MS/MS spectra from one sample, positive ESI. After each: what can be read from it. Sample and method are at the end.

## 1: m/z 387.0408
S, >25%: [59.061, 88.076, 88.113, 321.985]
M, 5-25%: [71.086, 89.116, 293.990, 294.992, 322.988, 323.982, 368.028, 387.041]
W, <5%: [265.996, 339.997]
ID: Small ions: 88.113 C5H14N+, 88.076 C4H10NO+, 71.086 C5H11+, 59.061 C2H7N2+. Retention time: 1.7 min.

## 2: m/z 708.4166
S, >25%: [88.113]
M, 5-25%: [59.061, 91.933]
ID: Small ions: 88.113 C5H14N+, 59.061 C2H7N2+. Retention time: 4.6 min.

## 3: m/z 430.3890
S, >25%: [59.061, 174.149 [C9H20NO2+], 297.280 [C19H37O2+], 430.390 [precursor]]
M, 5-25%: [57.071 [C4H9+], 71.086 [C5H11+], 81.071 [C6H9+], 83.086 [C6H11+], 85.066 [C5H9O+], 88.113 [C5H14N+], 90.977, 91.930, 95.086 [C7H11+], 98.097 [C6H12N+], 116.108 [C6H14NO+], 156.139 [C9H18NO+], 212.761, 221.988]
ID: Tentative composition C25H52NO4+. (p = 0.55). Retention time: 5.6 min.

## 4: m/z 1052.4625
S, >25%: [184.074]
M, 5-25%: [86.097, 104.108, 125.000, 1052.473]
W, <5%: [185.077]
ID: Small ions: 104.108 C5H14NO+, 86.097 C5H12N+. Retention time: 10.5 min.

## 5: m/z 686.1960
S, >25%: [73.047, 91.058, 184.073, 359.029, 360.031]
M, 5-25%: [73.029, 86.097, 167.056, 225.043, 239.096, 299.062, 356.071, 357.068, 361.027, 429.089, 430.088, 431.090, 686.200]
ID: Likely siloxane background ion. A better scan would help confirm this. (p = 0.71). Retention time: 12.4 min.

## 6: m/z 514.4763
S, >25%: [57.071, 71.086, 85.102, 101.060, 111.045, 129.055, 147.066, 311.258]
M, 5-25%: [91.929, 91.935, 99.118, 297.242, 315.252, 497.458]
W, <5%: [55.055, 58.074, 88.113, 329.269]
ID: Small ions: 99.118 C7H15+, 85.102 C6H13+, 71.086 C5H11+, 57.071 C4H9+. Retention time: 12.6 min.

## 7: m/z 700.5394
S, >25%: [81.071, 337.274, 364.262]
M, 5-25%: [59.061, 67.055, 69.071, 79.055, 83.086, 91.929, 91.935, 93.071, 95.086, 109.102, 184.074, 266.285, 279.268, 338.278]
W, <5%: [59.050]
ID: Small ions: 109.102 C8H13+, 95.086 C7H11+, 93.071 C7H9+, 83.086 C6H11+, 81.071 C6H9+, 79.055 C6H7+, 69.071 C5H9+, 67.055 C5H7+, 59.061 C2H7N2+. Retention time: 13.0 min.

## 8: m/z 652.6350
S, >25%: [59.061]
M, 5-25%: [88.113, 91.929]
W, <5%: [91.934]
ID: Small ions: 88.113 C5H14N+, 59.061 C2H7N2+. Retention time: 14.1 min.

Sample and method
Species: Homo sapiens
Mass spectrometer: Q-Exactive
Preparation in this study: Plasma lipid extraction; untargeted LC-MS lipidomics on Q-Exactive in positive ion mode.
Clinical group: early-stage lung cancer
Method: positive mode LC-MS, Q-Exactive
Material: plasma
Study: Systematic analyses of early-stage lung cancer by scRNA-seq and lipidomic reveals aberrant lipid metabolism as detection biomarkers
